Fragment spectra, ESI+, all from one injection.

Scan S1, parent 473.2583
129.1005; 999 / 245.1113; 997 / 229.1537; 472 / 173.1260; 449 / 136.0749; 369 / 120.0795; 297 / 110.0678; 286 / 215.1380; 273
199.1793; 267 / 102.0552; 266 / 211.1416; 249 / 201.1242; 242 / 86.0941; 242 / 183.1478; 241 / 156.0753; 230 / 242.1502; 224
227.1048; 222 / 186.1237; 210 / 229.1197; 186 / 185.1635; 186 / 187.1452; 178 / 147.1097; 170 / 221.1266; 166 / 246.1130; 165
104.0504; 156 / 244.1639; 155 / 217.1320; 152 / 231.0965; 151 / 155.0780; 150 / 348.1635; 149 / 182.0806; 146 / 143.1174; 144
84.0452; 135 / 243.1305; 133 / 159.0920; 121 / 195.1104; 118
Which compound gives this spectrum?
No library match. No formula scored well. By mass alone: 102.0552 C4H8NO2+, 84.0452 C4H6NO+. Elutes at 3.9 min.

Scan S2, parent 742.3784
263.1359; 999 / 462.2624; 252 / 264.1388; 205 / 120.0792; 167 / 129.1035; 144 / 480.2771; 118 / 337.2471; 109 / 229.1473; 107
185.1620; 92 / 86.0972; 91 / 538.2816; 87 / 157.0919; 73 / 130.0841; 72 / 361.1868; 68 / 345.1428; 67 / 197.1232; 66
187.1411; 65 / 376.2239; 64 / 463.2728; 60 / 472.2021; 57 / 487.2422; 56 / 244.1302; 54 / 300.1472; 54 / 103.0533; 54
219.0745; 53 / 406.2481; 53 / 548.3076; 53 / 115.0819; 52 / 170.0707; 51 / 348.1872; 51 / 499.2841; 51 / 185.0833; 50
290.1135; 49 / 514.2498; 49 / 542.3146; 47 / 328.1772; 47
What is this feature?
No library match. No formula scored well. By mass alone: 103.0533 C8H7+, 86.0972 C5H12N+. Elutes at 4.7 min.

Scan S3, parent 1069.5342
462.2651; 999 / 538.2819; 475 / 480.2779; 316 / 516.2950; 222 / 539.2755; 210 / 463.2706; 209 / 464.2701; 204 / 1051.5210; 165
499.2907; 162 / 498.2678; 150 / 462.2142; 141 / 1033.5099; 141 / 554.2556; 133 / 1052.5361; 107 C52H89KN2O13S2+• / 1053.6129; 107 / 533.3259; 102
337.2476; 96 / 1053.5469; 96 / 1034.5343; 92 / 319.2349; 91 / 704.9710; 88 / 481.2762; 85 / 522.2661; 83 / 313.1500; 73
555.8262; 73 / 1015.4918; 72 C48H84KN2O14S2+ (loss of C4H6) / 205.0959; 67 C11H13N2O2+ / 720.3443; 67 C34H58NO11S2+ / 799.3746; 65 / 1032.5784; 65 / 881.4947; 65 / 721.3365; 63
961.4915; 62 / 211.1445; 61 / 557.2797; 61 / 276.1231; 59
What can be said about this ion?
Best ion formula, uncertain: C52H90KN2O14S2+. This ion alone may not settle the call. Estimated probability 0.69. Elutes at 4.6 min.

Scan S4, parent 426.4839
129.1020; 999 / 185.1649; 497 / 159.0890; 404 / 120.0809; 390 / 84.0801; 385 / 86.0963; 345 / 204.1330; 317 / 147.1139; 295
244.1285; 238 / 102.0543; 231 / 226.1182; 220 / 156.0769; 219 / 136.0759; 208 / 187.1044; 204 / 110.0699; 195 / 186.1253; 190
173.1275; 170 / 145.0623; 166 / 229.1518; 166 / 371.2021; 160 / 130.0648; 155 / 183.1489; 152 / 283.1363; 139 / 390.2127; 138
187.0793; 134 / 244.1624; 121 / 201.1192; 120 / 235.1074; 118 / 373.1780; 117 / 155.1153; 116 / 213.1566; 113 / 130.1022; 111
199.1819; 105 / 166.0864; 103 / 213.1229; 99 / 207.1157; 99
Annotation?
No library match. No formula scored well. By mass alone: 136.0759 C8H10NO+, 130.0648 C9H8N+, 120.0809 C8H10N+, 102.0543 C4H8NO2+, 86.0963 C5H12N+, 84.0801 C5H10N+. Commonly read as 136.0759 (tyrosine immonium), 130.0648 (indole methylene), 120.0809 (phenylalanine immonium), though other structures fit. Elutes at 4.0 min.

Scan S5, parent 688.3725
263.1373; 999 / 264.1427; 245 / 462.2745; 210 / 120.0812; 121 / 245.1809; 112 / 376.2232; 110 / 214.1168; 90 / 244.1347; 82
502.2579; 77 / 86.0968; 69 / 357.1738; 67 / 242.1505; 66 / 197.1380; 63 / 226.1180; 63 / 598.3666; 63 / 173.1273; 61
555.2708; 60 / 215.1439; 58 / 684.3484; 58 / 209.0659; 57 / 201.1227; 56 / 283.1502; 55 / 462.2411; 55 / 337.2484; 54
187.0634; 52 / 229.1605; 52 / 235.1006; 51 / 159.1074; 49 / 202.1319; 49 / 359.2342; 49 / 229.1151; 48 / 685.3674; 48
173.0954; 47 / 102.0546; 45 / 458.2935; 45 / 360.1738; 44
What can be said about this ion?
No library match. No formula scored well. By mass alone: 120.0812 C8H10N+, 86.0968 C5H12N+. Elutes at 4.7 min.

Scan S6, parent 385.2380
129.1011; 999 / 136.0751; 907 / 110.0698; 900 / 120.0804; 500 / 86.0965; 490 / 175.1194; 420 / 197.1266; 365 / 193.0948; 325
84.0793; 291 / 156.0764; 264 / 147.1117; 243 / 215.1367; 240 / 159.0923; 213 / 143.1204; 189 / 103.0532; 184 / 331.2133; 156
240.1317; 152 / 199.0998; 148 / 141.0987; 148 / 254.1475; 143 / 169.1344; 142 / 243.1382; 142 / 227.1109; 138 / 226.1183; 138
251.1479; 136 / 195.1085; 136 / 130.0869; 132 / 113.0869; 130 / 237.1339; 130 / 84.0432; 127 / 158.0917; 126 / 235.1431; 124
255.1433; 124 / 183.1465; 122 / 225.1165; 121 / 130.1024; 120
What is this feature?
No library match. No formula scored well. By mass alone: 147.1117 C6H15N2O2+, 130.0869 C6H12NO2+, 120.0804 C8H10N+, 86.0965 C5H12N+, 84.0793 C5H10N+. Commonly read as 120.0804 (phenylalanine immonium), 86.0965 (leucine or isoleucine immonium), 84.0793 (lysine or pipecolate immonium), though other structures fit. Elutes at 3.9 min.

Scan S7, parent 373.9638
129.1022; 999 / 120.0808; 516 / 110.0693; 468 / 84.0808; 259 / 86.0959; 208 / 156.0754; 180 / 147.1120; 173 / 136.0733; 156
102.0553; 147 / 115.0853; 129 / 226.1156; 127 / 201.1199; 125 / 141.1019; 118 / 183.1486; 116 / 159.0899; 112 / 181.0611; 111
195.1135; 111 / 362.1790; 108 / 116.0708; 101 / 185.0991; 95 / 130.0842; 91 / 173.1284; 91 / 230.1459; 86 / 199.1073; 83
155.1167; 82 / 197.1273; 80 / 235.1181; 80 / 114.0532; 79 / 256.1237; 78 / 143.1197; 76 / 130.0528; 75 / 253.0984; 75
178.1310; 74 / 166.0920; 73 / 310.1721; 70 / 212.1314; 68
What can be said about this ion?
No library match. No formula scored well. By mass alone: 129.1022 C6H13N2O+, 120.0808 C8H10N+, 116.0708 C5H10NO2+, 115.0853 C5H11N2O+, 102.0553 C4H8NO2+, 86.0959 C5H12N+, 84.0808 C5H10N+. Commonly read as 120.0808 (phenylalanine immonium), 86.0959 (leucine or isoleucine immonium), 84.0808 (lysine or pipecolate immonium), though other structures fit. Elutes at 3.9 min.

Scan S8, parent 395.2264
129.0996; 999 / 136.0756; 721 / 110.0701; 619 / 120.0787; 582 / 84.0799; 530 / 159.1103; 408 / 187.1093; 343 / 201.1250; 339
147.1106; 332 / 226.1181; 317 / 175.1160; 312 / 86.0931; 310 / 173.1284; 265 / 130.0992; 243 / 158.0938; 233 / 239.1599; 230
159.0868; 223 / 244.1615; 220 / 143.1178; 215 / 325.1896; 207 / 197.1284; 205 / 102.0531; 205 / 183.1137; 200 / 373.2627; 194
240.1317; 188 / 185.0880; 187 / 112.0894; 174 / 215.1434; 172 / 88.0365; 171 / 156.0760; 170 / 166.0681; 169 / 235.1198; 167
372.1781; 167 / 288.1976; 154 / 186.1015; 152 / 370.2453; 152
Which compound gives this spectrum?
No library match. No formula scored well. By mass alone: 84.0799 C5H10N+. Commonly read as 84.0799 (lysine or pipecolate immonium), though other structures fit. Elutes at 3.9 min.

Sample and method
Organism or sample type: Mus musculus
Mass spectrometer: maXis
Background: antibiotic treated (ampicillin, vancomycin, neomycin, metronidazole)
Treatment: gavage of Taurocholic acid
Material: duodenum
Extract: methanol-water (7:3)
Method: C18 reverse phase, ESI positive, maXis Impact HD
Health: healthy
Project: Antibiotic Mice All Tissue
